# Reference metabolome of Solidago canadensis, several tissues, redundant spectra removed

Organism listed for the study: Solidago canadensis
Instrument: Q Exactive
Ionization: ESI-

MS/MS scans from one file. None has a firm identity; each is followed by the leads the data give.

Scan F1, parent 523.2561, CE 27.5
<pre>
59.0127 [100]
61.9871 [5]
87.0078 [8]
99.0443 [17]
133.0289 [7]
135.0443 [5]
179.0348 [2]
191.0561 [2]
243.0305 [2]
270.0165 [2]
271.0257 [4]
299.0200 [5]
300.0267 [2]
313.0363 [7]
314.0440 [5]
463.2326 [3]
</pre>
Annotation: Tentative formulas, best first: C28H35N4O6- 0.09.

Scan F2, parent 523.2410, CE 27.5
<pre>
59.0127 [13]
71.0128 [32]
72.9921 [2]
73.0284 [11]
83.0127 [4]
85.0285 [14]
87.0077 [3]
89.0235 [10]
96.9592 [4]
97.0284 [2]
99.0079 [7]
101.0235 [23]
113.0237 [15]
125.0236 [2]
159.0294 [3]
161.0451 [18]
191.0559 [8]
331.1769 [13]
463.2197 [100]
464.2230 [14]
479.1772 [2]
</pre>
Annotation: Mass differences fit C2H4O2 to 463.2197. Tentative formulas, best first: C24H35N4O9- 0.13.

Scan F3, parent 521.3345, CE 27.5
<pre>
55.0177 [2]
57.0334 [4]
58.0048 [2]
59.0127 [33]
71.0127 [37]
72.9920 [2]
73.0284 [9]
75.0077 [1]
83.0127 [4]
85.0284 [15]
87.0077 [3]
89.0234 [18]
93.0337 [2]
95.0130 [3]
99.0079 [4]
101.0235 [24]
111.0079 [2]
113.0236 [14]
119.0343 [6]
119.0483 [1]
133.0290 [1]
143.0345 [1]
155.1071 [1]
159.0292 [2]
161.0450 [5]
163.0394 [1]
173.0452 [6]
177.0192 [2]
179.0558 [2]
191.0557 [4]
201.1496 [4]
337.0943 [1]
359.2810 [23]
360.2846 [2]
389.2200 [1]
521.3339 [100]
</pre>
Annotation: Mass differences fit C6H10O5 to 359.2810. Tentative formulas, best first: C27H45N4O6- 0.17.

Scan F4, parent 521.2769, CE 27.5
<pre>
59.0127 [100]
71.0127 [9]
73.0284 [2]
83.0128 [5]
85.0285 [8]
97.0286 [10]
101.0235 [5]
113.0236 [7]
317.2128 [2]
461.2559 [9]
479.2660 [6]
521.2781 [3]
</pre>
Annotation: Tentative formulas, best first: C29H37N4O5- 0.17.

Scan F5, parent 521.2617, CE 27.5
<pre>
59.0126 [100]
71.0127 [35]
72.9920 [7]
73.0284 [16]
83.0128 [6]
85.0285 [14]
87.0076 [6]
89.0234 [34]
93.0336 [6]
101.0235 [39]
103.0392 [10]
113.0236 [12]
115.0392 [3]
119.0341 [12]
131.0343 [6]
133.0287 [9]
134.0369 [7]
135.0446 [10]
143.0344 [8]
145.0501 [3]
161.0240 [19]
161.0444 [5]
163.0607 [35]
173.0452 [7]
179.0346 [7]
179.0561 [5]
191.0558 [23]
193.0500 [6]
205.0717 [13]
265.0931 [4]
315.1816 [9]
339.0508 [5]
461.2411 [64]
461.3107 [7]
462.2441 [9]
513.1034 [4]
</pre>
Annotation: Mass differences fit C2H4O2 to 461.2411. Tentative formulas, best first: C25H37N4O8- 0.13.

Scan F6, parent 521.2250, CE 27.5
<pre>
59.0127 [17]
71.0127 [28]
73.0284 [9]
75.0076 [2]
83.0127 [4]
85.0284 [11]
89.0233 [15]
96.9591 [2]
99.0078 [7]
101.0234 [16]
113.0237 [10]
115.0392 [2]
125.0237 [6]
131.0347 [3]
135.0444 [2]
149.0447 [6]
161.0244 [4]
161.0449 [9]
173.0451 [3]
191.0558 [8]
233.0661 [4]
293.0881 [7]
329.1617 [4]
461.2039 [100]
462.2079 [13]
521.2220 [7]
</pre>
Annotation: Mass differences fit C2H4O2 to 461.2039. Tentative formulas, best first: C24H33N4O9- 0.12.

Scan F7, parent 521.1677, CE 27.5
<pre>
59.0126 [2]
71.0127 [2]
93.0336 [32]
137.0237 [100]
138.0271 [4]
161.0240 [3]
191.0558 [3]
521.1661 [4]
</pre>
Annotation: Tentative formulas, best first: C26H25N4O8- 0.17.

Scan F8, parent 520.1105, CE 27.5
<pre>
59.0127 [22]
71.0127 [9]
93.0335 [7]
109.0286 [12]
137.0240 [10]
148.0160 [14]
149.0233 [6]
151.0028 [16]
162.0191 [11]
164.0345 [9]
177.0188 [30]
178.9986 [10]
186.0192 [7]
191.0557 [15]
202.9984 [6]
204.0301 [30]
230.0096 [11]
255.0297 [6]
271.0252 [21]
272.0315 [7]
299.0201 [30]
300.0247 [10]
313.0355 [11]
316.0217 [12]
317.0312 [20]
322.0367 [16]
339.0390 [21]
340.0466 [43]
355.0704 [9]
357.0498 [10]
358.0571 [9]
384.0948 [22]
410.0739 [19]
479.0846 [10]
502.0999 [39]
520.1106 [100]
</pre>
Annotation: Mass differences fit H2O to 502.0999, C6H10O5 to 358.0571, C6H12O6 to 340.0466, C8H13NO5 to 317.0312. Ion C23H22NO13-, likely [M-H]- of C23H23NO13; structure open. Confidence 0.81.

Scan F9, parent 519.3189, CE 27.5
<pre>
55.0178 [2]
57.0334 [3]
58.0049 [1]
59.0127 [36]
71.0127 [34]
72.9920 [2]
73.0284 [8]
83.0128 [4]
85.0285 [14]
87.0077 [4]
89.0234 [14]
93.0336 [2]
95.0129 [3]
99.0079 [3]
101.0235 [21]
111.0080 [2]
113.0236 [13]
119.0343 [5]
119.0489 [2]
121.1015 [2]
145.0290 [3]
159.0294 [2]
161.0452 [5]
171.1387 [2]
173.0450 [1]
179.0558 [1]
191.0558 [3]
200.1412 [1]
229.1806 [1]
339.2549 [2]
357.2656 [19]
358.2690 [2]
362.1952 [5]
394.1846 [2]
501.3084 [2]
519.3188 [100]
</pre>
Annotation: Mass differences fit C6H10O5 to 357.2656. Tentative formulas, best first: C27H43N4O6- 0.38.

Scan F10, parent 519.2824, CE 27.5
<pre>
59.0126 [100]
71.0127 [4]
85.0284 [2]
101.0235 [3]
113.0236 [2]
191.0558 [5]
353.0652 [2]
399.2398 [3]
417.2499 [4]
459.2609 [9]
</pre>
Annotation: Tentative formulas, best first: C26H39N4O7- 0.12.

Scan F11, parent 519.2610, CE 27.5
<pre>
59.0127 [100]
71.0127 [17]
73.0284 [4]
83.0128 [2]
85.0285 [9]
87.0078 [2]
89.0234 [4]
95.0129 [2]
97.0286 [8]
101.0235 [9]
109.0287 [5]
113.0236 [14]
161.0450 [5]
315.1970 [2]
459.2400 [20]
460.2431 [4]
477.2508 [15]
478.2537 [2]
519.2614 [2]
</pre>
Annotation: Mass differences fit C2H2O to 477.2508, C2H4O2 to 459.2400. Tentative formulas, best first: C29H35N4O5- 0.13.

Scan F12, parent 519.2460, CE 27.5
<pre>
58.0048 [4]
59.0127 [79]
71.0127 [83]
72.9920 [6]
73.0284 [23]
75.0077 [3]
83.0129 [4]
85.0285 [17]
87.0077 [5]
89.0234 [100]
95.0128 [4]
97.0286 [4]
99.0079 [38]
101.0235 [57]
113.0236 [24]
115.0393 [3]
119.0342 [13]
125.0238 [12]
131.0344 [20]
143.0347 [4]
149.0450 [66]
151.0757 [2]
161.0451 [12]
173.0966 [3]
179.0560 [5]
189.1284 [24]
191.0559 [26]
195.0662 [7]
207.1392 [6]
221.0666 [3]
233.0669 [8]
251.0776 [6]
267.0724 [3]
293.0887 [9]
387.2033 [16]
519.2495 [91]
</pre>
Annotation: Mass differences fit C5H8O4 to 387.2033. Tentative formulas, best first: C25H35N4O8- 0.13.

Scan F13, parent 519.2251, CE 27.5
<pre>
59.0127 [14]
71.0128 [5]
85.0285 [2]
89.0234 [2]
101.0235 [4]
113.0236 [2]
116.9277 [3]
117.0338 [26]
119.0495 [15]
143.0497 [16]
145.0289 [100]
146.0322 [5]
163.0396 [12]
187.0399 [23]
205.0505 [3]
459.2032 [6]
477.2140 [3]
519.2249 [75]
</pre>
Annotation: Tentative formulas, best first: C28H31N4O6- 0.16.

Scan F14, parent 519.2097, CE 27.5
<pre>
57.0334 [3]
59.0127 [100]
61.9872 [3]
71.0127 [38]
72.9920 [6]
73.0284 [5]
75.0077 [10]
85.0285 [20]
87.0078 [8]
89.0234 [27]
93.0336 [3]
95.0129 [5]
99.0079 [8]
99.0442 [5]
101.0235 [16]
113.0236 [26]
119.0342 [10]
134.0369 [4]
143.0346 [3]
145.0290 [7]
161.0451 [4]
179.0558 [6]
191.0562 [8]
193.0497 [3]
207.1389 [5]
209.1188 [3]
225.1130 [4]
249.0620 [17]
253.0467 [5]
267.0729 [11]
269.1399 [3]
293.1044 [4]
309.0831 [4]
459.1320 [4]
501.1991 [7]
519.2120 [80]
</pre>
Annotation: Tentative formulas, best first: C24H31N4O9- 0.29.

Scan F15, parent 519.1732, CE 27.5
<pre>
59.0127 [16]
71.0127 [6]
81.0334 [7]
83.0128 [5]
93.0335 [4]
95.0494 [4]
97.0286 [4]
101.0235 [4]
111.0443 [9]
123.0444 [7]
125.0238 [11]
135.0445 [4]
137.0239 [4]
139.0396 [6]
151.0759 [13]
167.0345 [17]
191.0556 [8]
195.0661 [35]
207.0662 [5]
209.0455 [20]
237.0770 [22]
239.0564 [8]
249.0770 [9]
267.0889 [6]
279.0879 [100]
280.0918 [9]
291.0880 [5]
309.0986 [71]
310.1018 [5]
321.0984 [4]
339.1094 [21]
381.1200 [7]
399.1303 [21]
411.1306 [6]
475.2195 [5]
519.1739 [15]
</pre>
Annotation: Mass differences fit C6H12O6 to 339.1094. [M-H]- of C22H32O14; a weak lead is CCCC(=O)c1c(O)c(C2OC(CO)C(O)C(O)C2O)c(O)c(C2OC(CO)C(O)C(O)C2O)c1O or something close to it. Likely class: Organooxygen compounds. Confidence 0.50.
Candidates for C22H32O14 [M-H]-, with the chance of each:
CCCC(=O)c1c(O)c(C2OC(CO)C(O)C(O)C2O)c(O)c(C2OC(CO)C(O)C(O)C2O)c1O 0.18
not listed 0.82

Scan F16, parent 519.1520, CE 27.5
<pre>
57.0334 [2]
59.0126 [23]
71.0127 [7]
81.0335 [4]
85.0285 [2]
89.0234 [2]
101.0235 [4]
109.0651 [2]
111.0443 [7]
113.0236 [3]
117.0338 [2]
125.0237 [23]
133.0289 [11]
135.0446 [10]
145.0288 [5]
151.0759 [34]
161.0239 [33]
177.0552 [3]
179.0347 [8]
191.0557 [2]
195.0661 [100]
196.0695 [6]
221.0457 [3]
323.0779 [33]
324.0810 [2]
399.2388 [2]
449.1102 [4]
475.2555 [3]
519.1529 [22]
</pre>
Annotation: Tentative formulas, best first: C26H23N4O8- 0.12.
